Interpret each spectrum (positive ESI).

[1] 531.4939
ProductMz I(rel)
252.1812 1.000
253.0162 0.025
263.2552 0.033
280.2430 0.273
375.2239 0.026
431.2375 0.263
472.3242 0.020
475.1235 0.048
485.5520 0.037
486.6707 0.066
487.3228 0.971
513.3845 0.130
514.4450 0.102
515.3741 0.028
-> Tentative composition C34H63N2O2+. This scan alone may not settle the call. Retention time: 26.9 min.

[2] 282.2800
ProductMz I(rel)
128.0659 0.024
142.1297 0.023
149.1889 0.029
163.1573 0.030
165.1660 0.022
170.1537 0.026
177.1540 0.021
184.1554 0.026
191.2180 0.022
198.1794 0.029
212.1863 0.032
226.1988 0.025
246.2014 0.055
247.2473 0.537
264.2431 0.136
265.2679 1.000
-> Composition C18H36NO+; not identified further. This scan alone may not settle the call. Some main peaks are unassigned, so the spectrum may be mixed. Retention time: 26.8 min.

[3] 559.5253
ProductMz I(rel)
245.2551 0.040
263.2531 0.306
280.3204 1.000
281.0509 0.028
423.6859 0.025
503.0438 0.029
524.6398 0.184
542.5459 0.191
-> Tentative composition C36H67N2O2+. This ion alone may not settle the call. Some main peaks are unassigned, so the spectrum may be mixed. Retention time: 26.7 min.

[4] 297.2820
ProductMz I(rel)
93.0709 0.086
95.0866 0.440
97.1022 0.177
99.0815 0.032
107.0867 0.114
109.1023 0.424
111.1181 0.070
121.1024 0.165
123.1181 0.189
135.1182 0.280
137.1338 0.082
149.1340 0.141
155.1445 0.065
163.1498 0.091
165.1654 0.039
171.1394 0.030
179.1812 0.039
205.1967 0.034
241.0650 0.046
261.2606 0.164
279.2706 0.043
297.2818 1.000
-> C19H37O2+; most likely C19H36O2 as [M+H]+. No structure assigned. (p = 0.84). Retention time: 27.6 min.
Fragment ions: 93.0709 = C7H9+ | 95.0866 = C7H11+ | 97.1022 = C7H13+ | 99.0815 = C6H11O+ | 107.0867 = C8H11+ | 109.1023 = C8H13+ | 111.1181 = C8H15+ | 121.1024 = C9H13+ | 123.1181 = C9H15+ | 135.1182 = C10H15+ | 137.1338 = C10H17+ | 149.1340 = C11H17+ | 155.1445 = C10H19O+ | 163.1498 = C12H19+ | 165.1654 = C12H21+ | 171.1394 = C10H19O2+ | 179.1812 = C13H23+ | 261.2606 = C19H33+ (2 H2O lost) | 279.2706 = C19H35O+ (H2O lost) | 297.2818 = precursor

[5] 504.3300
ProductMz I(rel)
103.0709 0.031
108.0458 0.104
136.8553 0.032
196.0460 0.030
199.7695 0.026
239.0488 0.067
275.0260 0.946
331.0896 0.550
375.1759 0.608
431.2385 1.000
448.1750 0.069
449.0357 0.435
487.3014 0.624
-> Mass differences fit NH3 to 487.3014. Ranked ion formulas (unconfirmed): C28H46N3O3S+ 0.22; C31H42N3O3+ 0.08. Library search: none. Retention time: 26.6 min.

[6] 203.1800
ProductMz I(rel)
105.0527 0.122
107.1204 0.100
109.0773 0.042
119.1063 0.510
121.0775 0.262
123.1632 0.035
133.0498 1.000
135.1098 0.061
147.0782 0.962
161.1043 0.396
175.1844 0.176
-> Mass differences fit CO to 175.1844. Formula: undetermined. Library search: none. Retention time: 26.0 min.

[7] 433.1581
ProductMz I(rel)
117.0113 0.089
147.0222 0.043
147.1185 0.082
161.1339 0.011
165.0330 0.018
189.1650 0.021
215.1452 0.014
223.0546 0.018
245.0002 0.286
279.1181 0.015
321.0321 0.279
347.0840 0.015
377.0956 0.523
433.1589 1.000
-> Tentative composition C19H31O7P2+. (p = 0.54). Retention time: 26.4 min.
Fragment ions: 147.0222 = C5H8O3P+ | 147.1185 = C11H15+ | 245.0002 = C5H11O7P2+ | 321.0321 = C11H15O7P2+ | 377.0956 = C15H23O7P2+ (C4H8 lost) | 433.1589 = precursor
Chance of each structure for C19H30O7P2 [M+H]+: CC(C)(C)c1ccc(OP2(=O)OCC3(COP(=O)(O)C3)CO2)c(C(C)(C)C)c1 (in silico), p=0.16 | other, p=0.84

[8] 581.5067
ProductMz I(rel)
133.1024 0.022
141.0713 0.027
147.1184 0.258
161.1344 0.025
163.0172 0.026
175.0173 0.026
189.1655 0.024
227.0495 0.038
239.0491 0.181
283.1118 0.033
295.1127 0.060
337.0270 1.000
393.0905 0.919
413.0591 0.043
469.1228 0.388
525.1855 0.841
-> Tentative composition C36H66N2NaO2+. This ion alone may not settle the call. Some main peaks are unassigned, so the spectrum may be mixed. Retention time: 26.4 min.

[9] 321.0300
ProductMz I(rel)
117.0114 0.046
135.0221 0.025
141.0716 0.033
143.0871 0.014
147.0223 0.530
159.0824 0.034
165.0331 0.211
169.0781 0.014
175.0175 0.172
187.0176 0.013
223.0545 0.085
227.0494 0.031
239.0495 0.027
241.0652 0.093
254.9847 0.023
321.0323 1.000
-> Mass differences fit HPO3 to 241.0652, H3PO4 to 223.0545. Ranked ion formulas (unconfirmed): C11H15O7P2+ 0.45. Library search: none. Retention time: 26.2 min.

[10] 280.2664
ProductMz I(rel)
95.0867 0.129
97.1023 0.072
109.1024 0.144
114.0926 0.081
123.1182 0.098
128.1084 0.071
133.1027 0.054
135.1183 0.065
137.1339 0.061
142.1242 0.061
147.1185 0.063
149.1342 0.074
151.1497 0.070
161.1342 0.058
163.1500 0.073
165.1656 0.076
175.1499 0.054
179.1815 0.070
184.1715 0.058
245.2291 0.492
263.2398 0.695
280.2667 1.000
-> A weak lead: FA 18:2 amide, C18H33NO, [M+H]+. (p = 0.64). Retention time: 27.7 min.
Fragment ions: 95.0867 = C7H11+ | 97.1023 = C7H13+ | 109.1024 = C8H13+ | 114.0926 = C6H12NO+ | 123.1182 = C9H15+ | 128.1084 = C7H14NO+ | 133.1027 = C10H13+ | 135.1183 = C10H15+ | 137.1339 = C10H17+ | 142.1242 = C8H16NO+ | 147.1185 = C11H15+ | 149.1342 = C11H17+ | 151.1497 = C11H19+ | 163.1500 = C12H19+ | 165.1656 = C12H21+ | 179.1815 = C13H23+ | 184.1715 = C11H22NO+ (C7H12 lost) | 245.2291 = C18H29+ (H2O + NH3 lost) | 263.2398 = C18H31O+ (NH3 lost) | 280.2667 = precursor

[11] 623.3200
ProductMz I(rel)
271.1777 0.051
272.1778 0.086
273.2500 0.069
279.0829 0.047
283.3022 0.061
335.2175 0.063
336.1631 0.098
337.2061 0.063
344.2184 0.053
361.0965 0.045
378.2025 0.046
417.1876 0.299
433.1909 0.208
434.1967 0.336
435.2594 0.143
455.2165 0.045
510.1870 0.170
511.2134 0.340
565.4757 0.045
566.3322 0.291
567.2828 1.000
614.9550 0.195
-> Tentative composition C33H51O7P2+. What was isolated is the M+2 isotope of that ion. Retention time: 27.0 min.

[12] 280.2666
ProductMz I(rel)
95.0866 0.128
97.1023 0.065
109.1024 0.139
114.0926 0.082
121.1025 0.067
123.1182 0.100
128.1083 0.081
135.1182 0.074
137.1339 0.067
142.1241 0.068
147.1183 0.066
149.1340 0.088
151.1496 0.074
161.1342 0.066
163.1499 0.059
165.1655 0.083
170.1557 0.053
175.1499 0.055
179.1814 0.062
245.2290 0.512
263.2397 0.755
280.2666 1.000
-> Tentative composition C18H34NO+. (p = 0.86). Retention time: 26.6 min.
Fragment ions: 95.0866 = C7H11+ | 97.1023 = C7H13+ | 109.1024 = C8H13+ | 114.0926 = C6H12NO+ | 121.1025 = C9H13+ | 123.1182 = C9H15+ | 128.1083 = C7H14NO+ | 135.1182 = C10H15+ | 137.1339 = C10H17+ | 142.1241 = C8H16NO+ | 147.1183 = C11H15+ | 149.1340 = C11H17+ | 151.1496 = C11H19+ | 163.1499 = C12H19+ | 165.1655 = C12H21+ | 170.1557 = C10H20NO+ | 179.1814 = C13H23+ | 245.2290 = C18H29+ (H2O + NH3 lost) | 263.2397 = C18H31O+ (NH3 lost) | 280.2666 = precursor

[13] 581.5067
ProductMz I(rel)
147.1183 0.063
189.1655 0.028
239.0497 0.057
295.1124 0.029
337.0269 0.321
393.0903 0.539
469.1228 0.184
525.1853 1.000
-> Tentative composition C36H66N2NaO2+. This ion alone may not settle the call. Some main peaks are unassigned, so the spectrum may be mixed. Retention time: 27.4 min.

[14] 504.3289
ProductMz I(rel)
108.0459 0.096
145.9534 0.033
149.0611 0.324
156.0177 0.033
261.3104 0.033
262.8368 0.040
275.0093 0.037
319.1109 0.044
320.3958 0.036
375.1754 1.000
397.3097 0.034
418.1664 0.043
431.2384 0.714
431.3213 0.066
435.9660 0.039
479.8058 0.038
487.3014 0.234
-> Mass differences fit NH3 to 487.3014. Ranked ion formulas (unconfirmed): C31H42N3O3+ 0.15; C29H47NO4P+ 0.11. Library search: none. Retention time: 27.7 min.

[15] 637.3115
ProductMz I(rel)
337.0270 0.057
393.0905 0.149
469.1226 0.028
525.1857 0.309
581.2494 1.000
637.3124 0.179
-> Mass differences fit C4H8 to 581.2494. Ranked ion formulas (unconfirmed): C29H49O15+ 0.38. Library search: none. Retention time: 27.3 min.

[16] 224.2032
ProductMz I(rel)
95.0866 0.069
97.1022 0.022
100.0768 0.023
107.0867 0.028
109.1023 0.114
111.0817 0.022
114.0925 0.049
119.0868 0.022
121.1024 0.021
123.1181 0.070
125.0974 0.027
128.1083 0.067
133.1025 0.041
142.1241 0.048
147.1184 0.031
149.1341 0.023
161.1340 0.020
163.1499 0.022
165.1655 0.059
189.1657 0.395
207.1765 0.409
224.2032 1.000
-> A weak lead: FA 14:2 amide, C14H25NO, [M+H]+. (p = 0.75). Retention time: 27.1 min.
Fragment ions: 95.0866 = C7H11+ | 97.1022 = C7H13+ | 100.0768 = C5H10NO+ | 107.0867 = C8H11+ | 109.1023 = C8H13+ | 111.0817 = C7H11O+ | 114.0925 = C6H12NO+ | 119.0868 = C9H11+ | 121.1024 = C9H13+ | 123.1181 = C9H15+ | 125.0974 = C8H13O+ (C6H13N lost) | 128.1083 = C7H14NO+ (C7H12 lost) | 142.1241 = C8H16NO+ (C6H10 lost) | 147.1184 = C11H15+ (C3H11NO lost) | 149.1341 = C11H17+ (C3H9NO lost) | 161.1340 = C12H17+ (C2H9NO lost) | 163.1499 = C12H19+ (C2H7NO lost) | 165.1655 = C12H21+ (C2H5NO lost) | 189.1657 = C14H21+ (H2O + NH3 lost) | 207.1765 = C14H23O+ (NH3 lost) | 224.2032 = precursor

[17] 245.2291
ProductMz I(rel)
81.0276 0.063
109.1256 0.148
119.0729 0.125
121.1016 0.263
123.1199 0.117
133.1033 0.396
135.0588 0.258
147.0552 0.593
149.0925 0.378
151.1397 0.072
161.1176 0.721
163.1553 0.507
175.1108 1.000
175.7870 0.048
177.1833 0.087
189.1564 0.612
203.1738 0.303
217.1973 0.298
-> Mass differences fit C2H4 to 217.1973. Low-mass fragments fit 123.1199 C9H15+. Formula: undetermined. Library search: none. Retention time: 26.7 min.

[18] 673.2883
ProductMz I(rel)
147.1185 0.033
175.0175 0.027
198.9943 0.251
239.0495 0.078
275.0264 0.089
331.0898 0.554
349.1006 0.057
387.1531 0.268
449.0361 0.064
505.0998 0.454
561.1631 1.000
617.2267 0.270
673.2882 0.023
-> Mass differences fit C4H8 to 617.2267. Ranked ion formulas (unconfirmed): C28H50O16P+ 0.17. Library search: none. Retention time: 26.5 min.

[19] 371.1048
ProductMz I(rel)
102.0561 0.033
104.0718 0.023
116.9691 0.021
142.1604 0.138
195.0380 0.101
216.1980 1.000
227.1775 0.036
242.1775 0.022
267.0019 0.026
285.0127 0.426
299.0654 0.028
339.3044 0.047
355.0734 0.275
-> Reads as metal adduct ion. (p = 0.94). Retention time: 26.4 min.

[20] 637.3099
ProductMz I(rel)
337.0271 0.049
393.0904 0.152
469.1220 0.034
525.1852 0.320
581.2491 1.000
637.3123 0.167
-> Mass differences fit C4H8 to 581.2491. Ranked ion formulas (unconfirmed): C29H49O15+ 0.40. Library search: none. Retention time: 26.2 min.

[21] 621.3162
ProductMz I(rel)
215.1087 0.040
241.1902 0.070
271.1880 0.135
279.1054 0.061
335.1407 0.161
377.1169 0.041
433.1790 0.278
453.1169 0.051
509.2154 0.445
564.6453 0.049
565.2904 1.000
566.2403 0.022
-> C33H51O7P2+; most likely C33H50O7P2 as [M+H]+. No structure assigned. Class: Benzene and substituted derivatives. This scan alone may not settle the call. (p = 0.89). Retention time: 26.4 min.
Fragment ions: 565.2904 = C30H47O6P2+ (C3H4O lost)
Chance of each structure for C33H50O7P2 [M+H]+: CC(C)(C)c1ccc(OP2OCC3(CO2)COP(=O)(Oc2ccc(C(C)(C)C)cc2C(C)(C)C)OC3)c(C(C)(C)C)c1, p=0.29 | CC(C)(C)c1ccc(OP2(=O)OCC3(CO2)COP(=O)(c2ccc(C(C)(C)C)cc2C(C)(C)C)OC3)c(C(C)(C)C)c1 (in silico), p=0.03 | other, p=0.68

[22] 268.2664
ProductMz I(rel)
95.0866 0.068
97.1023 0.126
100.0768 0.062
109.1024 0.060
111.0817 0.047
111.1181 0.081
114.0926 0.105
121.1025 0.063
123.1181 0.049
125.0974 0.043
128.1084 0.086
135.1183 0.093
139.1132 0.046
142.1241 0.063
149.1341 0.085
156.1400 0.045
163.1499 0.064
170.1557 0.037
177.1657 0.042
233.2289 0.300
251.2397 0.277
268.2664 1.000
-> Likely the lipid FA 17:1 amide (C17H33NO, [M+H]+). (p = 0.75). Retention time: 27.2 min.
Fragment ions: 95.0866 = C7H11+ | 97.1023 = C7H13+ | 100.0768 = C5H10NO+ | 109.1024 = C8H13+ | 111.0817 = C7H11O+ | 111.1181 = C8H15+ | 114.0926 = C6H12NO+ | 121.1025 = C9H13+ | 123.1181 = C9H15+ | 125.0974 = C8H13O+ | 128.1084 = C7H14NO+ | 135.1183 = C10H15+ | 139.1132 = C9H15O+ | 142.1241 = C8H16NO+ | 156.1400 = C9H18NO+ | 170.1557 = C10H20NO+ (C7H14 lost) | 233.2289 = C17H29+ (H2O + NH3 lost) | 251.2397 = C17H31O+ (NH3 lost) | 268.2664 = precursor

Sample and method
Sample origin: Mus musculus
Mass spectrometer: LTQ Orbitrap Velos
Preparation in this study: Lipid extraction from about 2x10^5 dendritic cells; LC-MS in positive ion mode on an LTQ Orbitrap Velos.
Sample: method: lipidomics, positive mode, LTQ Orbitrap Velos; material: dendritic cells; treatment: West Nile virus wild type (WNV-NY); time: 12 h
Dataset: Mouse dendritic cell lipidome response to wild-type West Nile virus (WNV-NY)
